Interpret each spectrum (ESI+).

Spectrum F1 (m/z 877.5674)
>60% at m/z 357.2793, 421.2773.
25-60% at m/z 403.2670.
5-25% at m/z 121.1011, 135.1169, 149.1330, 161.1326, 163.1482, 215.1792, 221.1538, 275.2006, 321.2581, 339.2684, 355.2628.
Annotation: Small ions: 163.1482 C12H19+, 161.1326 C12H17+, 149.1330 C11H17+, 135.1169 C10H15+. No confident formula. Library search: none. Elutes at 330 s.

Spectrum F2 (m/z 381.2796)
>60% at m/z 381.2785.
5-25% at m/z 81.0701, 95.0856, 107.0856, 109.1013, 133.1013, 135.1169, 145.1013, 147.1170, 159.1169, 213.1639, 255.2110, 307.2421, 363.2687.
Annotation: Precursor loses H2O to 363.2687. Small ions: 159.1169 C12H15+, 147.1170 C11H15+, 145.1013 C11H13+, 135.1169 C10H15+, 133.1013 C10H13+, 109.1013 C8H13+, 107.0856 C8H11+, 95.0856 C7H11+, 81.0701 C6H9+. No confident formula. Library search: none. Elutes at 331 s.

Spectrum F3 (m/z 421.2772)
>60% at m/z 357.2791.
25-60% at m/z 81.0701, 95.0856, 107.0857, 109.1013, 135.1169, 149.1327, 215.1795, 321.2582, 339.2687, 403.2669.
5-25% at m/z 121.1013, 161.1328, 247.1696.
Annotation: Precursor loses H2O to 403.2669. Formula candidates: C25H41O3S+ 0.78. Assuming C25H41O3S+: fragments: 403.2669 C25H39O2S+, 357.2791 C24H37O2+, 339.2687 C24H35O+, 321.2582 C24H33+, 247.1696 C16H23O2+, 215.1795 C16H23+, 161.1328 C12H17+, 149.1327 C11H17+, 135.1169 C10H15+, 109.1013 C8H13+, 107.0857 C8H11+, 95.0856 C7H11+, 81.0701 C6H9+. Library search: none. Elutes at 332 s.

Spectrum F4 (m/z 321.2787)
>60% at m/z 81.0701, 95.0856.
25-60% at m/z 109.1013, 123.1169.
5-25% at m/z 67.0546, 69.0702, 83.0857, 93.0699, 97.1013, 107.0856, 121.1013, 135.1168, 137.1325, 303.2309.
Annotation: A weak lead: FA 20:2;O methyl ester, C21H38O3, [M+H-H2O]+. Elutes at 334 s.
Peak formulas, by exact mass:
  m/z 67.0546 C5H7+
  m/z 69.0702 C5H9+
  m/z 81.0701 C6H9+
  m/z 83.0857 C6H11+
  m/z 93.0699 C7H9+
  m/z 95.0856 C7H11+
  m/z 97.1013 C7H13+
  m/z 107.0856 C8H11+
  m/z 109.1013 C8H13+
  m/z 123.1169 C9H15+
  m/z 135.1168 C10H15+
  m/z 137.1325 C10H17+

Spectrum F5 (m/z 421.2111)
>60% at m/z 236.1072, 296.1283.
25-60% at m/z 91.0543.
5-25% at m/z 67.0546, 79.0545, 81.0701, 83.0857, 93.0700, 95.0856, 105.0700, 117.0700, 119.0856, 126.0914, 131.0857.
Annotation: Small ions: 131.0857 C10H11+, 126.0914 C7H12NO+, 119.0856 C9H11+, 117.0700 C9H9+, 105.0700 C8H9+, 95.0856 C7H11+, 93.0700 C7H9+, 91.0543 C7H7+, 83.0857 C6H11+, 81.0701 C6H9+, 79.0545 C6H7+, 67.0546 C5H7+. Often a marker: 91.0543 (benzyl or tropylium); isomers are possible. No confident formula. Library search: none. Elutes at 337 s.

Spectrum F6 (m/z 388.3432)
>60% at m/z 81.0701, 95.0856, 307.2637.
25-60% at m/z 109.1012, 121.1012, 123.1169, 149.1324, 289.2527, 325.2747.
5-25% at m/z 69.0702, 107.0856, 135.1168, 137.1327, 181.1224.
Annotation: Formula candidates: C22H46NO4+ 0.60. Assuming C22H46NO4+: main product ions: 325.2747 C20H37O3+, 307.2637 C20H35O2+, 289.2527 C20H33O+, 181.1224 C11H17O2+, 149.1324 C11H17+, 137.1327 C10H17+, 135.1168 C10H15+, 123.1169 C9H15+, 109.1012 C8H13+, 107.0856 C8H11+, 95.0856 C7H11+, 81.0701 C6H9+, 69.0702 C5H9+. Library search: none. Elutes at 339 s.

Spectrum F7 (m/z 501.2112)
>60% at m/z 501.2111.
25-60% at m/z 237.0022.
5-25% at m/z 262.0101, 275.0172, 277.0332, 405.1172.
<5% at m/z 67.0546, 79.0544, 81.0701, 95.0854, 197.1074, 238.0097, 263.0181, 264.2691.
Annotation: Small ions: 95.0854 C7H11+, 81.0701 C6H9+, 79.0544 C6H7+, 67.0546 C5H7+. No confident formula. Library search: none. Elutes at 344 s.

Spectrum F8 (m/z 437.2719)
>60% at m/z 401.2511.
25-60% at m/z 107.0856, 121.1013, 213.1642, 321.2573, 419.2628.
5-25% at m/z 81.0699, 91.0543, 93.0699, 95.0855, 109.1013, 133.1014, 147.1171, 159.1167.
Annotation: Tentative composition C25H41O4S+. Elutes at 349 s.
Peak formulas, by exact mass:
  m/z 81.0699 C6H9+
  m/z 91.0543 C7H7+
  m/z 93.0699 C7H9+
  m/z 95.0855 C7H11+
  m/z 107.0856 C8H11+
  m/z 109.1013 C8H13+
  m/z 133.1014 C10H13+
  m/z 147.1171 C11H15+
  m/z 159.1167 C12H15+
  m/z 213.1642 C16H21+
  m/z 321.2573 C24H33+
  m/z 401.2511 C25H37O2S+ loss of 2 H2O
  m/z 419.2628 C25H39O3S+ loss of H2O

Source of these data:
Source given for the study: environmental samples
MS platform: Q Exactive
Preparation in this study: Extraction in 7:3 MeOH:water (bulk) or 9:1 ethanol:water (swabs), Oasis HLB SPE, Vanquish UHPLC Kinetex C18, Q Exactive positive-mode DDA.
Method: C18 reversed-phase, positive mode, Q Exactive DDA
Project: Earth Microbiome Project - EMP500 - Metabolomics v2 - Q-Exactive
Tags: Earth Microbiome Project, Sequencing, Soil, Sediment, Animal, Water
